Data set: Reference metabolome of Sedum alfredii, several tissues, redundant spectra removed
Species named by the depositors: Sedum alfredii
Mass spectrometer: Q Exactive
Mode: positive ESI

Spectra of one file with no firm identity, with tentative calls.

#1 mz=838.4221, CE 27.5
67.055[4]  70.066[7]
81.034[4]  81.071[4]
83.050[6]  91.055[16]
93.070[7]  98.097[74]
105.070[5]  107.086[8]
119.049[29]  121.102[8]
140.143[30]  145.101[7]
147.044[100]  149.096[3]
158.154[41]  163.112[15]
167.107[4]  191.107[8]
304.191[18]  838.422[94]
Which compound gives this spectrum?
By mass alone: 163.112 C11H15O+, 158.154 C9H20NO+, 145.101 C11H13+, 140.143 C9H18N+, 121.102 C9H13+, 107.086 C8H11+, 105.070 C8H9+, 98.097 C6H12N+, 93.070 C7H9+, 91.055 C7H7+, 83.050 C5H7O+. Commonly read as 91.055 (benzyl or tropylium), though other structures fit. No formula scored well. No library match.

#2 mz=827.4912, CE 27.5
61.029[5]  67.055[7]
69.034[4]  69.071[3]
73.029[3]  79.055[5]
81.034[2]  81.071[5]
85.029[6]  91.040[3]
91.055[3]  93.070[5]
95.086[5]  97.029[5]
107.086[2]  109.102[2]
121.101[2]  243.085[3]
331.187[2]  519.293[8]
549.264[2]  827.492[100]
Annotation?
C45H72NaO12+; most likely C45H72O12 as [M+Na]+. No structure assigned.
Annotated peaks: 61.029: C2H5O2+; 67.055: C5H7+; 69.034: C4H5O+; 69.071: C5H9+; 73.029: C3H5O2+; 79.055: C6H7+; 81.034: C5H5O+; 81.071: C6H9+; 85.029: C4H5O2+; 91.040: C3H7O3+; 91.055: C7H7+; 93.070: C7H9+; 95.086: C7H11+; 97.029: C5H5O2+; 107.086: C8H11+; 109.102: C8H13+; 121.101: C9H13+; 243.085: C9H16NaO6+; 519.293: C27H44NaO8+; 827.492: C45H72NaO12+ (precursor)

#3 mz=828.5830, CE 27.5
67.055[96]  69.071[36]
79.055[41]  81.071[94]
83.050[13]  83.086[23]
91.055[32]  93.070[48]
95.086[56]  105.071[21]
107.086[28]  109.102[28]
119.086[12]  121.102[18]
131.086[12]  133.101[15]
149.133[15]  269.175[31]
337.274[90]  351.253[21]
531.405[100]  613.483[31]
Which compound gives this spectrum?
By mass alone: 149.133 C11H17+, 133.101 C10H13+, 131.086 C10H11+, 121.102 C9H13+, 119.086 C9H11+, 109.102 C8H13+, 107.086 C8H11+, 105.071 C8H9+, 95.086 C7H11+, 93.070 C7H9+, 91.055 C7H7+, 83.086 C6H11+, 83.050 C5H7O+, 81.071 C6H9+, 79.055 C6H7+. Commonly read as 91.055 (benzyl or tropylium), though other structures fit. No formula scored well. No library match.
